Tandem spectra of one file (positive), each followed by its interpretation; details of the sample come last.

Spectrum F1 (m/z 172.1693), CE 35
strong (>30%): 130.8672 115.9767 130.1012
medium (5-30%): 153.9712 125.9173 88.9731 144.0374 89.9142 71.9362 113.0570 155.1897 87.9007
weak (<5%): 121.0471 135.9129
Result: Best ion formula, uncertain: C10H22NO+. Some main peaks are unassigned, so the spectrum may be mixed. The spectrum may be mixed. RT 25.0 min.

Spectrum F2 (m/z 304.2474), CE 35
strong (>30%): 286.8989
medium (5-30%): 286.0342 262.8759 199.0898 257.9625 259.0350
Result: Best ion formula, uncertain: C16H34NO4+. This ion alone may not settle the call. Some main peaks are unassigned, so the spectrum may be mixed. RT 25.1 min.

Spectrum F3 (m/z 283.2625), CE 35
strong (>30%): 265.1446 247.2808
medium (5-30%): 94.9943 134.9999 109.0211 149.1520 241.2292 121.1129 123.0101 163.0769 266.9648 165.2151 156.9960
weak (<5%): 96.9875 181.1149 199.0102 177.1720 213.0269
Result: Best ion formula, uncertain: C18H35O2+. Some main peaks are unassigned, so the spectrum may be mixed. RT 25.2 min.

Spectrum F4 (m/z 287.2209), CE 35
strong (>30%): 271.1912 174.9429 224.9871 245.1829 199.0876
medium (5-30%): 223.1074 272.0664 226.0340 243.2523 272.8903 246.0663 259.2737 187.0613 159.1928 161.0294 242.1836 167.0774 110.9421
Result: Best ion formula, uncertain: C16H31O4+. Some main peaks are unassigned, so the spectrum may be mixed. RT 25.6 min.

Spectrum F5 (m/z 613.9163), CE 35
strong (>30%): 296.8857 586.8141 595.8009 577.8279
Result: Reads as inorganic or metal-containing ion. Estimated probability 0.65. The spectrum may be mixed. RT 26.1 min.

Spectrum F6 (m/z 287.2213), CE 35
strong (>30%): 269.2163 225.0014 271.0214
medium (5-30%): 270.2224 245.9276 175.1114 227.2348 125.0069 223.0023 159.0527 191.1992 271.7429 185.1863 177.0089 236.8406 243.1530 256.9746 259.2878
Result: Best ion formula, uncertain: C16H31O4+. Some main peaks are unassigned, so the spectrum may be mixed. RT 26.4 min.

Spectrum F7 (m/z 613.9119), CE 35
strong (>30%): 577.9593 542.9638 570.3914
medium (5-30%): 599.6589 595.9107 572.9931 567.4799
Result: Reads as inorganic or metal-containing ion. Estimated probability 0.65. The spectrum may be mixed. RT 26.6 min.

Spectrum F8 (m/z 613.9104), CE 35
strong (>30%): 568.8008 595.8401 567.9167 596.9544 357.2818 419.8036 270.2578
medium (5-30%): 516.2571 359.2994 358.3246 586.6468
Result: Reads as inorganic or metal-containing ion. Estimated probability 0.65. RT 27.0 min.

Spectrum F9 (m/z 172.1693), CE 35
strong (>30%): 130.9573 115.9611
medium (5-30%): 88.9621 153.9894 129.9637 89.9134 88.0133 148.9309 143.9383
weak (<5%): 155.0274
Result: Best ion formula, uncertain: C10H22NO+. Some main peaks are unassigned, so the spectrum may be mixed. The spectrum may be mixed. RT 27.2 min.

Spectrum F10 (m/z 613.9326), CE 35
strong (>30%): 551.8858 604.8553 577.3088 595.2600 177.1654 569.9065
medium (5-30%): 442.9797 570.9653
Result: Reads as inorganic or metal-containing ion. Estimated probability 0.65. RT 27.3 min.

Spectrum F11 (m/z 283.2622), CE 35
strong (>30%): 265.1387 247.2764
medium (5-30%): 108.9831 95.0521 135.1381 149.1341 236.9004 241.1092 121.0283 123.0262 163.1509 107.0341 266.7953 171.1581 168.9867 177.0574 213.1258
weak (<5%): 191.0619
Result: Best ion formula, uncertain: C18H35O2+. A better scan would help confirm this. Some main peaks are unassigned, so the spectrum may be mixed. RT 27.4 min.

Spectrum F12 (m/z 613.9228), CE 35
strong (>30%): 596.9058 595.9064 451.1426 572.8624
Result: Reads as inorganic or metal-containing ion. Estimated probability 0.65. The spectrum may be mixed. RT 27.7 min.

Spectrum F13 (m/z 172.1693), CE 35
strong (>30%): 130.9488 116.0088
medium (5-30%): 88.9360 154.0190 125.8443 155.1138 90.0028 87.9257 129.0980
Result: Best ion formula, uncertain: C10H22NO+. Some main peaks are unassigned, so the spectrum may be mixed. RT 28.0 min.

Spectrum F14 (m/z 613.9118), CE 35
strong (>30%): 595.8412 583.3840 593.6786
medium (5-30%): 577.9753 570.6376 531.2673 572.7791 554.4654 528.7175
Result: Reads as inorganic or metal-containing ion. Estimated probability 0.65. The spectrum may be mixed. RT 28.9 min.

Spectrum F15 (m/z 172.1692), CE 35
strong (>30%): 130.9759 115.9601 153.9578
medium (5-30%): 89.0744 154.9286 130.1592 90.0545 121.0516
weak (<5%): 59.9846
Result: Best ion formula, uncertain: C10H22NO+. A better scan would help confirm this. Some main peaks are unassigned, so the spectrum may be mixed. RT 29.0 min.

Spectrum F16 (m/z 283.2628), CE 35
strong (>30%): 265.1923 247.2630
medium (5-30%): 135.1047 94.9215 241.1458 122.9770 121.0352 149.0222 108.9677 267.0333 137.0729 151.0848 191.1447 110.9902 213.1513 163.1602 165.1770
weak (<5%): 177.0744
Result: Best ion formula, uncertain: C18H35O2+. Some main peaks are unassigned, so the spectrum may be mixed. RT 29.4 min.

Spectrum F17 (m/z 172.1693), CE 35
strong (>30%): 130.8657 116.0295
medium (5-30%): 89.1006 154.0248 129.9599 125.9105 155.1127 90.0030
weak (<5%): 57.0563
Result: Best ion formula, uncertain: C10H22NO+. Some main peaks are unassigned, so the spectrum may be mixed. The spectrum may be mixed. RT 29.8 min.

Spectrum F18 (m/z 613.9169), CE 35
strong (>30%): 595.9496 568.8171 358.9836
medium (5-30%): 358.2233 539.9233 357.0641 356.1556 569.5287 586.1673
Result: Reads as inorganic or metal-containing ion. Estimated probability 0.65. RT 30.0 min.

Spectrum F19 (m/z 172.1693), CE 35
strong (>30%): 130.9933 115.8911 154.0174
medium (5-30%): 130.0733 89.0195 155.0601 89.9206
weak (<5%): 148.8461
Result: Best ion formula, uncertain: C10H22NO+. Some main peaks are unassigned, so the spectrum may be mixed. RT 30.2 min.

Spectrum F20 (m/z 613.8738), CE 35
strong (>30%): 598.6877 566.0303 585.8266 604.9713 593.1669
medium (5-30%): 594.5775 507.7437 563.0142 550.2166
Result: Reads as inorganic or metal-containing ion. Estimated probability 0.65. RT 30.5 min.

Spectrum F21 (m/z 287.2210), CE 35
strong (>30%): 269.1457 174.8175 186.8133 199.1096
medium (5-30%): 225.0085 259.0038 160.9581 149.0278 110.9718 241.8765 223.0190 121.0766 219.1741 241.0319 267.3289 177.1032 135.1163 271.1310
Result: No formula scored well. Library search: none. RT 30.9 min.

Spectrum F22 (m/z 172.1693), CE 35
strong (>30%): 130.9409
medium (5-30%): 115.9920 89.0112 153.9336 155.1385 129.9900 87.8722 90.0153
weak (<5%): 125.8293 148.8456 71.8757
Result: Best ion formula, uncertain: C10H22NO+. Some main peaks are unassigned, so the spectrum may be mixed. RT 31.1 min.

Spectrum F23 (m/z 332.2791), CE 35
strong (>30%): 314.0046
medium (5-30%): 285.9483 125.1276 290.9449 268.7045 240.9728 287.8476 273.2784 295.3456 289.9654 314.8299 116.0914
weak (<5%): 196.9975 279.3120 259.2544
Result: Best ion formula, uncertain: C18H38NO4+. Some main peaks are unassigned, so the spectrum may be mixed. RT 31.1 min.

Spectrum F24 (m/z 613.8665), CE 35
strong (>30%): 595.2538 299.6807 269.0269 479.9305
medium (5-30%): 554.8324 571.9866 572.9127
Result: Reads as inorganic or metal-containing ion. Estimated probability 0.65. The spectrum may be mixed. RT 31.2 min.

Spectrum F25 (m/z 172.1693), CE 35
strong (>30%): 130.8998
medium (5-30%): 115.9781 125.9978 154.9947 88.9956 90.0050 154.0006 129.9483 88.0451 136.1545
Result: Best ion formula, uncertain: C10H22NO+. Some main peaks are unassigned, so the spectrum may be mixed. RT 31.5 min.

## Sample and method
Instrument: LTQ-FT (Thermo Fisher Scientific)
This injection: a blank or control run
Dataset: LC-MS analysis of parsley
Repository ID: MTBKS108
